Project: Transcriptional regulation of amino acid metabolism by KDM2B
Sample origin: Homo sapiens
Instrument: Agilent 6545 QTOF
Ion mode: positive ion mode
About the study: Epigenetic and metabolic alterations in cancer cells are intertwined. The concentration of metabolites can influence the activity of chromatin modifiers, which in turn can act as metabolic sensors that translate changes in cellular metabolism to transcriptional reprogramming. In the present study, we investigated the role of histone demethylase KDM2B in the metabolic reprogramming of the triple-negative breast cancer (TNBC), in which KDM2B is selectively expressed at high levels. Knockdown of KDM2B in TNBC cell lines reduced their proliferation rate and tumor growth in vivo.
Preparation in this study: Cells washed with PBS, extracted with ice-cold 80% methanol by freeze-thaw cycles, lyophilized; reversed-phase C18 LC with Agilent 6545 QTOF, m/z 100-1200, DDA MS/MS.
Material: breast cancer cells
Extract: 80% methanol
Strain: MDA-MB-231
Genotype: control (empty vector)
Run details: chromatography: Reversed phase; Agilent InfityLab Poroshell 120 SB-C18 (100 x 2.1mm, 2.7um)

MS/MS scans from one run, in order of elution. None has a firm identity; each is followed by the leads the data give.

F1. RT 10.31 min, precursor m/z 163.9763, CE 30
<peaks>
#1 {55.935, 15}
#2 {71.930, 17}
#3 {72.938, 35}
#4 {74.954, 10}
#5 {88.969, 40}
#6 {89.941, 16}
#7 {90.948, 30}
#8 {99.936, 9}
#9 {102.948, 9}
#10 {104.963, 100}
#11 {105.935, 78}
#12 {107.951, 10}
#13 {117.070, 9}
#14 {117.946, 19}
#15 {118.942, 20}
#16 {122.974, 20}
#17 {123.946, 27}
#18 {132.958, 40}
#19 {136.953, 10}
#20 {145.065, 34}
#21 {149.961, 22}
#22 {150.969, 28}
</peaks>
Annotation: Reads as inorganic or metal-containing ion. Confidence 0.80.

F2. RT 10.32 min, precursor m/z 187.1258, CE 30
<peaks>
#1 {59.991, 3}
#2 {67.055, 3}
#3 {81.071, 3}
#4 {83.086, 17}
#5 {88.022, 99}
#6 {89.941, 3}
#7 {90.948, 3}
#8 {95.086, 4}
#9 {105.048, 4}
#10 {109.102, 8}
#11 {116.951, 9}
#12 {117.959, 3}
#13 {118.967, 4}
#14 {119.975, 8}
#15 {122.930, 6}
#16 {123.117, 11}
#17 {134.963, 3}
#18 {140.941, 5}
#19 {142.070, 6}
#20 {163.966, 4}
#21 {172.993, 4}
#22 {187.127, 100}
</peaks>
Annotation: [M+H]+ of C9H18N2S; best candidate, uncertain: 3-cyclohexyl-1,1-dimethylthiourea, CN(C)C(=S)NC1CCCCC1. Confidence 0.60.
Peak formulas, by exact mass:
  m/z 83.086 C6H11+
  m/z 88.022 C3H6NS+ (C6H13N lost)
  m/z 109.102 C8H13+ (CH6N2S lost)
  m/z 123.117 C9H15+ (H4N2S lost)
  m/z 142.070 C7H12NS+ (C2H7N lost)
  m/z 187.127 precursor
Candidates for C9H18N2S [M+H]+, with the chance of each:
  3-cyclohexyl-1,1-dimethylthiourea, CN(C)C(=S)NC1CCCCC1, p=0.60
  none of these, p=0.40

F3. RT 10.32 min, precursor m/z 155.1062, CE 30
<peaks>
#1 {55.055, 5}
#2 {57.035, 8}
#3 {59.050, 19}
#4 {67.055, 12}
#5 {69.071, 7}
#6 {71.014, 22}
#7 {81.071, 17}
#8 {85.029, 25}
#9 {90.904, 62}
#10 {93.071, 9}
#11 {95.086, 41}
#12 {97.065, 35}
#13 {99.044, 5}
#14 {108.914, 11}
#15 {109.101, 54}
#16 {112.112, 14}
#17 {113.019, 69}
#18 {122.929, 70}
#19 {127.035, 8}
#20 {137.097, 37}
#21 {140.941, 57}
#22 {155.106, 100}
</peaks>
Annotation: Ion C9H15O2+, likely [M+H]+ of C9H14O2; structure open.

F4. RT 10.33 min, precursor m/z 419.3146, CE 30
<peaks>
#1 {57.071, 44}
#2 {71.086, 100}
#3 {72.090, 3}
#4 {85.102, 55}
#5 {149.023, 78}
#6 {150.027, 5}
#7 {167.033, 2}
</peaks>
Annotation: Fragments with one fitting formula: 85.102 C6H13+, 71.086 C5H11+. Formula: undetermined. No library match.

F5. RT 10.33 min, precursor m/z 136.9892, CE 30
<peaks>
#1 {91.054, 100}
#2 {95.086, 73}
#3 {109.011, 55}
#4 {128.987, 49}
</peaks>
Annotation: Probably not a sample metabolite as such: iron adduct ion, FeC2H9O3+. This scan alone may not settle the call. Confidence 0.93.

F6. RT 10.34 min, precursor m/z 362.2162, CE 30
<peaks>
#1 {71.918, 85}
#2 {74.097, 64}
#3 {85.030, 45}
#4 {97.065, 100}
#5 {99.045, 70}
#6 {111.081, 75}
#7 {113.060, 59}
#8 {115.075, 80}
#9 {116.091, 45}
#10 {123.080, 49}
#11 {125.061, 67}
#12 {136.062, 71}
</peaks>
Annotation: Ion formula probably C17H32NO7+. This scan alone may not settle the call. Confidence 0.84.
Peak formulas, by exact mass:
  m/z 74.097 C4H12N+
  m/z 85.030 C4H5O2+
  m/z 97.065 C6H9O+
  m/z 99.045 C5H7O2+
  m/z 111.081 C7H11O+
  m/z 113.060 C6H9O2+
  m/z 115.075 C6H11O2+
  m/z 123.080 C8H11O+
  m/z 125.061 C7H9O2+
Candidates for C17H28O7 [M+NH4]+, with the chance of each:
  Monic acid A, CC(=CC(=O)O)CC1OCC(CC2OC2C(C)C(C)O)C(O)C1O, p=0.14
  [6-oxo-6-(2-prop-2-enoyloxyethoxy)hexyl] 6-hydroxyhexanoate, C=CC(=O)OCCOC(=O)CCCCCOC(=O)CCCCCO, p=0.03
  none of these, p=0.83

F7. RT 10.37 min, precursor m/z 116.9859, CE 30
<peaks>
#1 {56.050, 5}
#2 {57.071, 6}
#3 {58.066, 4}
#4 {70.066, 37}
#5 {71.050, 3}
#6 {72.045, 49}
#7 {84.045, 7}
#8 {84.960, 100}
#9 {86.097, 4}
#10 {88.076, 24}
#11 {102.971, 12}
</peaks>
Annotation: Losses from the precursor: CH4O to 84.960. Formula: undetermined. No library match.

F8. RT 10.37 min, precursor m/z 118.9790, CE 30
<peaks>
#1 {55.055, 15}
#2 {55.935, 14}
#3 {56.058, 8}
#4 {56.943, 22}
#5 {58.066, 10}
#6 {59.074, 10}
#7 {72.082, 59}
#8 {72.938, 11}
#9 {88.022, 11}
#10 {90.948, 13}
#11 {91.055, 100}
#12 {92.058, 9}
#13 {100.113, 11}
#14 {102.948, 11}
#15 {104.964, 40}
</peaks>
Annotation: Reads as inorganic or metal-containing ion. This scan alone may not settle the call. Confidence 0.78.

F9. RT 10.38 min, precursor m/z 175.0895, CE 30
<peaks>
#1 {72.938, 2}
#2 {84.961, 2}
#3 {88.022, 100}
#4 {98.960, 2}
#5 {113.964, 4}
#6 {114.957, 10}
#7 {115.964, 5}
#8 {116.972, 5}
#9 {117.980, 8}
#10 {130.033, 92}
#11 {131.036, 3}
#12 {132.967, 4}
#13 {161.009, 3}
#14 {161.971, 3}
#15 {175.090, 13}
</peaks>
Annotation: Ion C7H15N2OS+, likely [M+H]+ of C7H14N2OS; structure open. Confidence 0.89.
Peak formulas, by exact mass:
  m/z 88.022 C3H6NS+ (C4H9NO lost)
  m/z 130.033 C5H8NOS+ (C2H7N lost)
  m/z 175.090 precursor
Candidates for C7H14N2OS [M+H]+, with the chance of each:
  N,N-dimethylmorpholine-4-carbothioamide, CN(C)C(=S)N1CCOCC1, p=0.37
  none of these, p=0.63

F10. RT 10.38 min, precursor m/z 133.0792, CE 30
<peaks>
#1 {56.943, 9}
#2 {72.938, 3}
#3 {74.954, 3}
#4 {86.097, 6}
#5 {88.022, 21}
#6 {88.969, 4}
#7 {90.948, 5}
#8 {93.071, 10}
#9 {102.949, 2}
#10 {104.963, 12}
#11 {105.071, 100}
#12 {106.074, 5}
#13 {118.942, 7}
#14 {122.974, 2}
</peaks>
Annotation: Ion formula probably C5H13N2S+. Some main peaks are unassigned, so the spectrum may be mixed.

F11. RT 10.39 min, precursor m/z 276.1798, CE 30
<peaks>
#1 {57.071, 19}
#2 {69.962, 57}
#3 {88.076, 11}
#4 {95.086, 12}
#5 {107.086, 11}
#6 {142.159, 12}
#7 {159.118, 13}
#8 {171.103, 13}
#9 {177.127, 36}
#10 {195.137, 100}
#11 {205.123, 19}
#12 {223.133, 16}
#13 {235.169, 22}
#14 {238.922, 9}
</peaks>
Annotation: Ion formula probably C13H26NO5+.

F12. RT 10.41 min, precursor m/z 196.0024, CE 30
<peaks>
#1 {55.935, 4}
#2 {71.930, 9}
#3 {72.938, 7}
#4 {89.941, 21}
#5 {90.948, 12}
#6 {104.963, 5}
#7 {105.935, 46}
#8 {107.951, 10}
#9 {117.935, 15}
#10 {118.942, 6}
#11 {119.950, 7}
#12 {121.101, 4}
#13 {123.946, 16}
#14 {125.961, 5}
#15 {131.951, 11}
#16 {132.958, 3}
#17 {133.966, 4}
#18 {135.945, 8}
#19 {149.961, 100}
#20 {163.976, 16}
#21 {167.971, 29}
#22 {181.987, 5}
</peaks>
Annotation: Reads as inorganic or metal-containing ion. Confidence 0.80.

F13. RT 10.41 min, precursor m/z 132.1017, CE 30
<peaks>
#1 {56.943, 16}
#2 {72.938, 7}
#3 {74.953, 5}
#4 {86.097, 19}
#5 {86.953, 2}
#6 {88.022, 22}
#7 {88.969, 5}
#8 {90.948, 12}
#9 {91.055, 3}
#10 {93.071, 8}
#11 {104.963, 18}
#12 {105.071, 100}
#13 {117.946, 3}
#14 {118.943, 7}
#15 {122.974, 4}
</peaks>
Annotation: Composition C6H14NO2+; not identified further. Some main peaks are unassigned, so the spectrum may be mixed.

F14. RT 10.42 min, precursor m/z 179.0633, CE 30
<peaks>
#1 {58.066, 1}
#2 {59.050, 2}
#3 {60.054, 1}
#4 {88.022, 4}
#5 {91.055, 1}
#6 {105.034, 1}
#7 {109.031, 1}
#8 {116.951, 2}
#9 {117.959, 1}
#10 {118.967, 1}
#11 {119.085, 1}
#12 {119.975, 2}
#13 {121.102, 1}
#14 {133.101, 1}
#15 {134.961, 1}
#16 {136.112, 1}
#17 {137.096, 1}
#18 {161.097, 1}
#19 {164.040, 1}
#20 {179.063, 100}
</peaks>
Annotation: Reads as inorganic or metal-containing ion. This scan alone may not settle the call. Confidence 0.78.

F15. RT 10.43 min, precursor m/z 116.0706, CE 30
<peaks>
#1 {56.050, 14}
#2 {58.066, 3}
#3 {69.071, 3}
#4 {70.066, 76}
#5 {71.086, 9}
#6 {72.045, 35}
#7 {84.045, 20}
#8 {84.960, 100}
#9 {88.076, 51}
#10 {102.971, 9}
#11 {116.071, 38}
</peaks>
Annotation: Ion C5H10NO2+, likely [M+H]+ of C5H9NO2; structure open. Confidence 0.91.
Peak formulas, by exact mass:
  m/z 56.050 C3H6N+ (C2H4O2 lost)
  m/z 70.066 C4H8N+ (CH2O2 lost)
  m/z 72.045 C3H6NO+ (C2H4O lost)
  m/z 84.045 C4H6NO+ (CH4O lost)
  m/z 88.076 C4H10NO+ (CO lost)
  m/z 116.071 precursor

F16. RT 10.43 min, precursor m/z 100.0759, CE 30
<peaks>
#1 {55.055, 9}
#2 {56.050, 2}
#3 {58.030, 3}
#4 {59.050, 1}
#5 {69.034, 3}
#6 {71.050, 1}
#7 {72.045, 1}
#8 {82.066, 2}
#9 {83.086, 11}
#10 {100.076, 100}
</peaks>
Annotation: Ion formula probably C5H10NO+. Confidence 0.85.
Peak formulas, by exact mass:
  m/z 55.055 C4H7+ (CH3NO lost)
  m/z 56.050 C3H6N+ (C2H4O lost)
  m/z 58.030 C2H4NO+ (C3H6 lost)
  m/z 59.050 C3H7O+ (C2H3N lost)
  m/z 69.034 C4H5O+ (CH5N lost)
  m/z 71.050 C4H7O+ (CH3N lost)
  m/z 72.045 C3H6NO+ (C2H4 lost)
  m/z 82.066 C5H8N+ (H2O lost)
  m/z 100.076 precursor

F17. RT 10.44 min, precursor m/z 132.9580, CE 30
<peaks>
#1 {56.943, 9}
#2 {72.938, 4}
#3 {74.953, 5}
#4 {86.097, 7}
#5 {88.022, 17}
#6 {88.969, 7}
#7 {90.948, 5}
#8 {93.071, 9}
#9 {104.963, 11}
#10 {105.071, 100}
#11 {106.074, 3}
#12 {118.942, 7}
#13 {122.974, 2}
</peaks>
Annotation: Formula: undetermined. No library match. The spectrum may be mixed.

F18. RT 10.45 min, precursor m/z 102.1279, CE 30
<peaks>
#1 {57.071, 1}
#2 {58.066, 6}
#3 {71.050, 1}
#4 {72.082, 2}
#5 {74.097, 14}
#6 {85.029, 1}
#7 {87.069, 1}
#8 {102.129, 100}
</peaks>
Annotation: Likely Triethylamine, CCN(CC)CC (C6H15N, [M+H]+). Class: Organonitrogen compounds. Confidence 0.77.
Peak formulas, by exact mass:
  m/z 57.071 C4H9+ (C2H7N lost)
  m/z 58.066 C3H8N+ (C3H8 lost)
  m/z 72.082 C4H10N+ (C2H6 lost)
  m/z 74.097 C4H12N+ (C2H4 lost)
  m/z 102.129 precursor
Candidates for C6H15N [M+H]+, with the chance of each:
  Triethylamine, CCN(CC)CC, p=0.77
  none of these, p=0.23

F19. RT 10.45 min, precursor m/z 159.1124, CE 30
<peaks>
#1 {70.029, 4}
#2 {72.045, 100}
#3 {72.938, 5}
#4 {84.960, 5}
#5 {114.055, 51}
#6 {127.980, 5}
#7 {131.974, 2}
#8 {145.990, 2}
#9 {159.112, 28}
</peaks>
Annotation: [M+H]+ of C7H14N2O2; best candidate, uncertain: N,N-dimethylmorpholine-4-carboxamide, CN(C)C(=O)N1CCOCC1. Confidence 0.55.
Peak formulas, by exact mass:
  m/z 72.045 C3H6NO+ (C4H9NO lost)
  m/z 114.055 C5H8NO2+ (C2H7N lost)
  m/z 159.112 precursor
Candidates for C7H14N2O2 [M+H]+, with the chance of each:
  N,N-dimethylmorpholine-4-carboxamide, CN(C)C(=O)N1CCOCC1, p=0.55
  none of these, p=0.45

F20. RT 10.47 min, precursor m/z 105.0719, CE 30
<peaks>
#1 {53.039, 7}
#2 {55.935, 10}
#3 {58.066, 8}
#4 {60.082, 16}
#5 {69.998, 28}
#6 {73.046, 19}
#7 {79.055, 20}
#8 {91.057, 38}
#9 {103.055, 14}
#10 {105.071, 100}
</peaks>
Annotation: Losses from the precursor: CH4O to 73.046. Fragments with one fitting formula: 103.055 C8H7+, 79.055 C6H7+. Formula: undetermined. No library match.

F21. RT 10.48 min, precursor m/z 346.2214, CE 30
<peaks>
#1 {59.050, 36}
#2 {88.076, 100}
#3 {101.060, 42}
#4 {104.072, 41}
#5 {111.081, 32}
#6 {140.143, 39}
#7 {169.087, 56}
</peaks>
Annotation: Ion formula probably C17H32NO6+. Confidence 0.85.
Peak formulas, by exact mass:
  m/z 59.050 C3H7O+
  m/z 88.076 C4H10NO+
  m/z 101.060 C5H9O2+
  m/z 104.072 C4H10NO2+
  m/z 111.081 C7H11O+
  m/z 169.087 C9H13O3+
Candidates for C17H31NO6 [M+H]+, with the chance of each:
  CCC(=O)OCCN(CCOC(=O)CC)C(=O)CC(C)(C)CCO, p=0.12
  none of these, p=0.88

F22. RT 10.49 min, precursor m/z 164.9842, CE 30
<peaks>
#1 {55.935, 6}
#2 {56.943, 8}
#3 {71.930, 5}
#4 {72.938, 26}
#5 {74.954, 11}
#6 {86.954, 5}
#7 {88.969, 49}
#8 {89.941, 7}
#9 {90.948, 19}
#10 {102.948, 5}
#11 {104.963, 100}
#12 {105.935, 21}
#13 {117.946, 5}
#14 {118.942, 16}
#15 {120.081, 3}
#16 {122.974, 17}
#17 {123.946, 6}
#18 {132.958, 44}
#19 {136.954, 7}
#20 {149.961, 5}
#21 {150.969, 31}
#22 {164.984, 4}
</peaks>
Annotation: Reads as inorganic or metal-containing ion. Confidence 0.80.
